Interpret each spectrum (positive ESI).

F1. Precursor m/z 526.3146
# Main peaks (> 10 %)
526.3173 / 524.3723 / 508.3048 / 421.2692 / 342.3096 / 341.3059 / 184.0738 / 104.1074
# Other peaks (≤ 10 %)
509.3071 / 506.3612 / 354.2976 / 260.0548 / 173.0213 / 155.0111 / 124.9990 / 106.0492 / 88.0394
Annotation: The ion is C24H49NO9P+. Class: Glycerophospholipids. Observed at 559 s.
Peak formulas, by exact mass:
88.0394 C3H6NO2+
104.1074 C5H14NO+
106.0492 C3H8NO3+
155.0111 C3H8O5P+
184.0738 C5H15NO4P+
341.3059 C21H41O3+
421.2692 C21H42O6P+
508.3048 C24H47NO8P+ loss of H2O
526.3173 C24H49NO9P+ (precursor)

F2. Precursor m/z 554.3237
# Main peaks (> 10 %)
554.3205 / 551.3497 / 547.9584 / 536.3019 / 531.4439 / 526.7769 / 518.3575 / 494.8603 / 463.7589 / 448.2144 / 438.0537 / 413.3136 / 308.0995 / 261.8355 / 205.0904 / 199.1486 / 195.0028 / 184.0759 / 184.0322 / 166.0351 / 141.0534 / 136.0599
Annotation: Ion formula probably C29H49NO7P+. This scan alone may not settle the call. Observed at 524 s.

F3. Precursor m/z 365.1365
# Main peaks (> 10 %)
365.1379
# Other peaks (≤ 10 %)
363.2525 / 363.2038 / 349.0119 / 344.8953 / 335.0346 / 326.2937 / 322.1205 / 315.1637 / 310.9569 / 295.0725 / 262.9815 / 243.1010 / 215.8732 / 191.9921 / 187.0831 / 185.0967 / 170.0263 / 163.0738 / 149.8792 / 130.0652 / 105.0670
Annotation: Ion formula probably C20H22NaO5+. This ion alone may not settle the call. Observed at 529 s.

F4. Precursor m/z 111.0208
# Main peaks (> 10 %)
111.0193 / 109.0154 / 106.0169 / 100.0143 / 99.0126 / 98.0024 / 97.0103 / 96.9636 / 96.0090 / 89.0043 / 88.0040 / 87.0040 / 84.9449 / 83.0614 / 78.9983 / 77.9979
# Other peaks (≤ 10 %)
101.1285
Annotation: Unknown. Observed at 566 s.

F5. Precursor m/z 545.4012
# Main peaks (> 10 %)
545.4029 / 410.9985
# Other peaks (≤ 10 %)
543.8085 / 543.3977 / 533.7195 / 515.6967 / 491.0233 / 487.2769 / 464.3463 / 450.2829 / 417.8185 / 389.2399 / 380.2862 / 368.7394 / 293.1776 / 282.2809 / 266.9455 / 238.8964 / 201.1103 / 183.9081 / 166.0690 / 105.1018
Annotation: Ion formula probably C28H58NaO8+. This ion alone may not settle the call. Observed at 621 s.

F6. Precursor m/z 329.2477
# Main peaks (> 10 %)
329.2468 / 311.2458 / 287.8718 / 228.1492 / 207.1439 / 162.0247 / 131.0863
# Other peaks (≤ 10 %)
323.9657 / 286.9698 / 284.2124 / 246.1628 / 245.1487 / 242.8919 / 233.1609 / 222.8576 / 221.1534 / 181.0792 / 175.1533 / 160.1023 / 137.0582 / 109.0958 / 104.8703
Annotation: Ion formula probably C22H33O2+. Observed at 620 s.

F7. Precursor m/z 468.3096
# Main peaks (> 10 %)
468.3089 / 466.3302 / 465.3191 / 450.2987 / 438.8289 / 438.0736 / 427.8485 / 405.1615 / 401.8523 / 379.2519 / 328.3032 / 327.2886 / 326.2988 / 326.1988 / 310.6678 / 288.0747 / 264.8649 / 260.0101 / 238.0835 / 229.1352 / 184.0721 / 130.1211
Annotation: Ion formula probably C22H47NO7P+. Observed at 529 s.

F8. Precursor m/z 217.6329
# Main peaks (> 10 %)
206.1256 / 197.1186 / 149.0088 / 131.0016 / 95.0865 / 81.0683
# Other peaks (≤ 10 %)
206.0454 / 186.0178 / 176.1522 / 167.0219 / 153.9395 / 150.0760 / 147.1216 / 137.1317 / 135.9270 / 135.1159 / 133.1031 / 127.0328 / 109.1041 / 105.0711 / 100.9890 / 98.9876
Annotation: Unknown. Observed at 594 s.

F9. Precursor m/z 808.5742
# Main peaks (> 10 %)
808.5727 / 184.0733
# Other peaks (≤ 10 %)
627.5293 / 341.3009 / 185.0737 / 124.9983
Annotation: [M+H]+ of C42H82NO11P; a weak lead is CCCCCCCCCCCCCCCC(=O)OCC(COP(=O)([O-])OCC[N+](C)(C)C)OC(=O)CCCCCCCC1OOC(CCCCCCCC)O1 or something close to it. Observed at 585 s.
Peak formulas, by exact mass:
184.0733 C5H15NO4P+
808.5727 C42H83NO11P+ (precursor)

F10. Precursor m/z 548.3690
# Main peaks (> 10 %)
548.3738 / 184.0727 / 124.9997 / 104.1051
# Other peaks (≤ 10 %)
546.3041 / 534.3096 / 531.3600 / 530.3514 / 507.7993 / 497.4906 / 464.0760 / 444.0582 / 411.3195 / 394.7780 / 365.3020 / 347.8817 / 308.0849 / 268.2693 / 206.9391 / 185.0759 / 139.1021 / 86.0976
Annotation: Ion C28H55NO7P+, likely [M+H]+ of C28H54NO7P; structure open. Class: Glycerophospholipids. Observed at 535 s.
Peak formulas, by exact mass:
86.0976 C5H12N+
124.9997 C2H6O4P+
184.0727 C5H15NO4P+
548.3738 C28H55NO7P+ (precursor)

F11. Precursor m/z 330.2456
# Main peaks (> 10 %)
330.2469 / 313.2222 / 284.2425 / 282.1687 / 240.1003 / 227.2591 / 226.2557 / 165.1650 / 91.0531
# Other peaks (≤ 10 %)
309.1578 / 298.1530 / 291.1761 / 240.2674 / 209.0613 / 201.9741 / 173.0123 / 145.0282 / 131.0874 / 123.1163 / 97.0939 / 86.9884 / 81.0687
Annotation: No annotation. Observed at 545 s.

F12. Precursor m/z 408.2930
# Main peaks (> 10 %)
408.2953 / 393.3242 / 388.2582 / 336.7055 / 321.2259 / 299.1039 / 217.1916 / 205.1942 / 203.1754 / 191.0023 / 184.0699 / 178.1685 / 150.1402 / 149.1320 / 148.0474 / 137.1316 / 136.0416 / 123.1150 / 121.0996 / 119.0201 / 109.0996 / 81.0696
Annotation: The ion is C24H42NO2S+. This scan alone may not settle the call. Some main peaks are unassigned, so the spectrum may be mixed. Observed at 542 s.

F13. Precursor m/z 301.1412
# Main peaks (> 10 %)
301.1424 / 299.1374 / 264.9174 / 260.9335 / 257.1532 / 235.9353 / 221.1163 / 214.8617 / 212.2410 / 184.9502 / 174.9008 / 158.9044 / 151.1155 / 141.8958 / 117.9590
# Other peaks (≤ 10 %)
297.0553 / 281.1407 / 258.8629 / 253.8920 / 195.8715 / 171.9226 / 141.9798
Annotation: The ion is C16H22NaO4+. This ion alone may not settle the call. Some main peaks are unassigned, so the spectrum may be mixed. Observed at 541 s.

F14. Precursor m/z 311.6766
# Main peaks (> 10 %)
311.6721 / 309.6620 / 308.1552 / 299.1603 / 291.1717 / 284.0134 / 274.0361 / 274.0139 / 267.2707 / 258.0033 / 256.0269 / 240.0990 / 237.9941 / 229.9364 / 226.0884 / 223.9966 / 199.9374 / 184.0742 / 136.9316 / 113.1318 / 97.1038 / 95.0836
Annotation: Unknown. Observed at 555 s.

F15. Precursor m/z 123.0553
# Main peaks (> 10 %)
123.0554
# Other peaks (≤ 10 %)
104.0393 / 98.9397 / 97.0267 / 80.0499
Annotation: Ion C6H7N2O+, likely [M+H]+ of C6H6N2O; structure open. Observed at 566 s.

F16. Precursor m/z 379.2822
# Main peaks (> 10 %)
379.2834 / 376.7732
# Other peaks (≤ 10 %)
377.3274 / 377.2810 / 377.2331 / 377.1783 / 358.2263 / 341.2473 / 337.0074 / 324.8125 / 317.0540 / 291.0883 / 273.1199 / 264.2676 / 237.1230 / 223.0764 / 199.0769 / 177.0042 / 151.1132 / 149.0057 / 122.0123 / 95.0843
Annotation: The ion is C21H40NaO4+. This ion alone may not settle the call. Observed at 631 s.

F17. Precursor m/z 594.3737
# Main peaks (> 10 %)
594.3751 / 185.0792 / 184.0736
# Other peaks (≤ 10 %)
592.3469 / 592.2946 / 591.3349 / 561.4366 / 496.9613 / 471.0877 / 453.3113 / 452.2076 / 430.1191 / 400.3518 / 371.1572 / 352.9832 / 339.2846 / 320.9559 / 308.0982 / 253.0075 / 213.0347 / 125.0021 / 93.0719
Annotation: Tentatively the lipid PC 21:1;O (C29H56NO9P, [M+H]+). This scan alone may not settle the call. Observed at 538 s.
Peak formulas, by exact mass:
184.0736 C5H15NO4P+
453.3113 C26H46O4P+
594.3751 C29H57NO9P+ (precursor)

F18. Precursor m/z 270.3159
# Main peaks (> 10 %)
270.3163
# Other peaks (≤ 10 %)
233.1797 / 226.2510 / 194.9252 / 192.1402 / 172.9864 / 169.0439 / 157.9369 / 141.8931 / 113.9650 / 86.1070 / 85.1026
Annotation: The ion is C18H40N+. Observed at 564 s.

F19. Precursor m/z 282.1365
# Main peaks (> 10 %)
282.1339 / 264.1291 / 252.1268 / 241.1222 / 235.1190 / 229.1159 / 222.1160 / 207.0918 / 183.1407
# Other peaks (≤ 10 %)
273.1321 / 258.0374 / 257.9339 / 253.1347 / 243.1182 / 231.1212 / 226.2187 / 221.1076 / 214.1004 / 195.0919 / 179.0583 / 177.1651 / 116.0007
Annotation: Mass differences fit CH2O to 252.1268, C2H4O2 to 222.1160. Observed at 615 s.

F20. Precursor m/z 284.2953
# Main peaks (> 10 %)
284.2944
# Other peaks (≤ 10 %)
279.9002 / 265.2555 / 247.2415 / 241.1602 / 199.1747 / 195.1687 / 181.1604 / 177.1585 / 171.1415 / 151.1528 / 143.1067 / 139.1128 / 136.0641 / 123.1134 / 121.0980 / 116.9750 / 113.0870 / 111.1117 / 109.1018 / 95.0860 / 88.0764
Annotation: Ion formula probably C18H38NO+. Observed at 663 s.

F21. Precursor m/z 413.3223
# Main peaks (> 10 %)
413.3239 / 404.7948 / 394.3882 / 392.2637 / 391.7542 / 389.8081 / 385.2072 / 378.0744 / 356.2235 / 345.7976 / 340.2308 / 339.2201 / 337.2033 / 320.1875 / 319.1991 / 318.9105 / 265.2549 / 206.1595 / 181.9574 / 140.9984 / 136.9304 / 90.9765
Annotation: Ion formula probably C22H46NaO5+. This ion alone may not settle the call. Some main peaks are unassigned, so the spectrum may be mixed. Observed at 626 s.

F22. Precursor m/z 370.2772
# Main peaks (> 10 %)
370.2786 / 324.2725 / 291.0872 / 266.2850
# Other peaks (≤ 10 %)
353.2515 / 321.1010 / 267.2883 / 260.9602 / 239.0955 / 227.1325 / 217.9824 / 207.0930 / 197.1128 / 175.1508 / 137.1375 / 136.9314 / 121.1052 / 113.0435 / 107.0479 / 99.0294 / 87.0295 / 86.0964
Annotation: Mass differences fit NH3 to 353.2515, CH2O2 to 324.2725. Observed at 592 s.

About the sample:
Species: Mus musculus
MS platform: maXis
Sample metadata: health: autism spectrum disorder model
Study: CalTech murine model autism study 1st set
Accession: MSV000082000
